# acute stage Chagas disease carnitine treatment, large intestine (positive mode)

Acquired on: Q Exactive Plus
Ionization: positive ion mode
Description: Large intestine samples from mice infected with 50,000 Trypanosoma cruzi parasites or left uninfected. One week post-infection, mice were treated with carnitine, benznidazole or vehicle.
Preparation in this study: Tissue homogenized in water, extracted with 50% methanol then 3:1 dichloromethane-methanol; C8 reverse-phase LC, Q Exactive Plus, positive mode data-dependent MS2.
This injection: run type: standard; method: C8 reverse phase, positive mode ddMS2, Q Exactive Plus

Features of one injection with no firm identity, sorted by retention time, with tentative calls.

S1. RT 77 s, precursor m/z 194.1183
'58.066','241'(C3H8N+) '72.938','86' '89.060','37' '107.049','156'(C7H7O+ (C4H9NO lost)) '107.960','339' '108.961','53' '109.959','256' '113.964','211' '131.974','179' '135.044','920'(C8H7O2+ (C3H9N lost)) '136.047','73' '136.931','35' '151.949','106' '153.948','104' '154.941','43' '154.990','36' '169.960','30' '170.914','67' '171.958','39' '173.000','53' '188.924','40' '194.117','1000'(precursor)
Call: C11H16NO2+; most likely C11H15NO2 as [M+H]+. No structure assigned.

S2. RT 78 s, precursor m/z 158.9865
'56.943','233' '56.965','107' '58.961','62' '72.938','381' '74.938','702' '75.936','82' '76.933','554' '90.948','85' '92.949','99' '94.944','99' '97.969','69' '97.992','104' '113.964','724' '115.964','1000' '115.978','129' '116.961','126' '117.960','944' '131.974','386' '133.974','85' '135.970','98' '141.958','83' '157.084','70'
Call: Likely inorganic or metal-containing ion.

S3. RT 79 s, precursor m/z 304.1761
'56.965','29' '57.935','23' '64.978','25' '69.034','146'(C4H5O+) '69.070','25' '72.938','54' '84.960','78' '111.117','24' '113.060','1000'(C6H9O2+) '114.063','63' '238.840','20' '238.876','85' '256.848','108' '256.884','31' '279.864','82' '281.862','27' '281.898','32'
Call: Ion formula probably C14H26NO6+. Likely class: Carboxylic acids and derivatives.

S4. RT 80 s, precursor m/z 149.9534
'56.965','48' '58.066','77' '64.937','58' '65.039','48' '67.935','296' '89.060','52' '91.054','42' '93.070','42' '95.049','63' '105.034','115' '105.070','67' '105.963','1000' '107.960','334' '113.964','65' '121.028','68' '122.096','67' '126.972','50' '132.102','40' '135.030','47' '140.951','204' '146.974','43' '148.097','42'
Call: Precursor loses CO2 to 105.963. No formula scored well. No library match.

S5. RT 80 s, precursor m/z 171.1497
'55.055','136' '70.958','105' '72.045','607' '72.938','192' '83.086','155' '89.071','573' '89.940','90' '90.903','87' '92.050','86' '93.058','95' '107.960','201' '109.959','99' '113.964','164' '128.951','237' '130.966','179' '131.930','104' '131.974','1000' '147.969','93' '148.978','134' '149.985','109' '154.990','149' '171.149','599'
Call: Ion formula probably C9H19N2O+. This scan alone may not settle the call. Some main peaks are unassigned, so the spectrum may be mixed.

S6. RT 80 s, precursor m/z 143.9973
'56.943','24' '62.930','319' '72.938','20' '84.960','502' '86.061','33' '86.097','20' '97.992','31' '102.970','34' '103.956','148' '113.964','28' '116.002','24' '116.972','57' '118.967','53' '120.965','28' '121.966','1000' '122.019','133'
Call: Likely inorganic or metal-containing ion. This scan alone may not settle the call.

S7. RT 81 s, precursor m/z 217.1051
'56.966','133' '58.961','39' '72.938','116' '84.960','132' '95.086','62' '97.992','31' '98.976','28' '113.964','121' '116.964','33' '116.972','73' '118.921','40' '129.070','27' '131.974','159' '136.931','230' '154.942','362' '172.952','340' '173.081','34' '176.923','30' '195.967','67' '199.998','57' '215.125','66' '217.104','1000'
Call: Low-mass fragments fit 129.070 C10H9+. No formula scored well. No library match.

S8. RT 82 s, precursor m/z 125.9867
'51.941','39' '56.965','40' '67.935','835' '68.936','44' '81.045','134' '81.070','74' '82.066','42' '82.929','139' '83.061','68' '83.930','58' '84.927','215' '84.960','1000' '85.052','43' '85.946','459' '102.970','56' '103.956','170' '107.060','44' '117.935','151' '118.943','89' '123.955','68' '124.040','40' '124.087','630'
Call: No formula scored well. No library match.

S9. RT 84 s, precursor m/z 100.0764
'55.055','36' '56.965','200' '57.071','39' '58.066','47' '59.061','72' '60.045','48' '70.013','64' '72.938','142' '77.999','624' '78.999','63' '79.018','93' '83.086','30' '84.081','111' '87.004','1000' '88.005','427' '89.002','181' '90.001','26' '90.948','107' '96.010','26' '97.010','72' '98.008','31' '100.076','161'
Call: The ion is C5H10NO+. Some main peaks are unassigned, so the spectrum may be mixed.

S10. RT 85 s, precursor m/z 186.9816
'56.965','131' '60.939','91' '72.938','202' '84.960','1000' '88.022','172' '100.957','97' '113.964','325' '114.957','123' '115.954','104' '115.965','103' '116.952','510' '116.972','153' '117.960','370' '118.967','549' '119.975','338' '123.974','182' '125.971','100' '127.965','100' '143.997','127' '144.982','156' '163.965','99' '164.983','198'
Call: Likely inorganic or metal-containing ion.

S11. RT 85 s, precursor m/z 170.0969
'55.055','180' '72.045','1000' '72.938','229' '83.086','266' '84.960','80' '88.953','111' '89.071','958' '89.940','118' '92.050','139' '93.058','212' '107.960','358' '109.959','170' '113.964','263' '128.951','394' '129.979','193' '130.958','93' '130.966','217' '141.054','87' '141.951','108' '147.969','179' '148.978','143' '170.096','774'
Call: Ion formula probably C12H12N+. This scan alone may not settle the call. Some main peaks are unassigned, so the spectrum may be mixed.

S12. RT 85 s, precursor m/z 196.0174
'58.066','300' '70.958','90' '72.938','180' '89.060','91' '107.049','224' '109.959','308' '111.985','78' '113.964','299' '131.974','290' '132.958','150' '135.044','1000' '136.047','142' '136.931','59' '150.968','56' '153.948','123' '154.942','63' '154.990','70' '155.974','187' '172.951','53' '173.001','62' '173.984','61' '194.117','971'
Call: Reads as iron adduct ion (FeC6H10N3O+).

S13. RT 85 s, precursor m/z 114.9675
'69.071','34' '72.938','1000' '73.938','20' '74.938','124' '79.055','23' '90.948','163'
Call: Likely inorganic or metal-containing ion.

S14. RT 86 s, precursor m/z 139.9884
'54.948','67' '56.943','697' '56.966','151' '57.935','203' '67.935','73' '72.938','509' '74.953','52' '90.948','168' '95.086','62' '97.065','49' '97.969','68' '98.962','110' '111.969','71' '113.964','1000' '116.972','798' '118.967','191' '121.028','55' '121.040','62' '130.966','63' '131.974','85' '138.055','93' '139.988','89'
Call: Likely inorganic or metal-containing ion.

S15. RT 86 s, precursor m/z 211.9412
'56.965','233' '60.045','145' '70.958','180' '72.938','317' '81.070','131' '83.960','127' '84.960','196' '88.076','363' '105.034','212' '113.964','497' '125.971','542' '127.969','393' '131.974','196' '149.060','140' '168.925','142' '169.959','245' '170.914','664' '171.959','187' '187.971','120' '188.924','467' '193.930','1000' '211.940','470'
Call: Likely inorganic or metal-containing ion.

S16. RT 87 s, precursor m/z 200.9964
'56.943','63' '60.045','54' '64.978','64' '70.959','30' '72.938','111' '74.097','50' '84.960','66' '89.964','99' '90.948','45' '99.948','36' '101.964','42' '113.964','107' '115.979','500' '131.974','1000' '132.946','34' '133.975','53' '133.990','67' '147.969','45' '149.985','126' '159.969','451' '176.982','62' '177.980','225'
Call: Likely inorganic or metal-containing ion.

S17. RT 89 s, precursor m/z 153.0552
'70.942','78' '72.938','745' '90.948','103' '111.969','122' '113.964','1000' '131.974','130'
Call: Ion formula probably C8H9O3+. Possibly formed in the source. Some main peaks are unassigned, so the spectrum may be mixed.

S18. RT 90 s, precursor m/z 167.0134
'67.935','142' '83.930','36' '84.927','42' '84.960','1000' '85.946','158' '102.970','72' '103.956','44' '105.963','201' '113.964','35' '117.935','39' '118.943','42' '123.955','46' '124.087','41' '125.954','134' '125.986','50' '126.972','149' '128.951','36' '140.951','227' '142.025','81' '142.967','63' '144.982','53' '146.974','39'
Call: Likely inorganic or metal-containing ion.

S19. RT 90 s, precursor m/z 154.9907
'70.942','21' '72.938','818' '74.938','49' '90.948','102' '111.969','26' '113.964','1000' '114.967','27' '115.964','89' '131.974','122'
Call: Likely inorganic or metal-containing ion.

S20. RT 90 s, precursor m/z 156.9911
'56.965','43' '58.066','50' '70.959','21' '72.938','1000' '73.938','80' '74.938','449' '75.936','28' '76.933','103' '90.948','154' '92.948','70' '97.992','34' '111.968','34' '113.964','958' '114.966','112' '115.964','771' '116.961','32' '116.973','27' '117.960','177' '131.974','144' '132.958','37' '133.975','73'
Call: Likely inorganic or metal-containing ion.

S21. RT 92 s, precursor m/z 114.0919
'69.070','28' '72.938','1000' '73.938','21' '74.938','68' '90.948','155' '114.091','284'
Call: Ion formula probably C6H12NO+. Some main peaks are unassigned, so the spectrum may be mixed.

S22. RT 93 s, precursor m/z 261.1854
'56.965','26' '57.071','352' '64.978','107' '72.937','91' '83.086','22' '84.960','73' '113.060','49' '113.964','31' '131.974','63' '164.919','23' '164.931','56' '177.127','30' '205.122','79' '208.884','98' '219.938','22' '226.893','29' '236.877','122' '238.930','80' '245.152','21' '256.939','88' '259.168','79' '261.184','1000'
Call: Ion formula probably C17H25O2+.
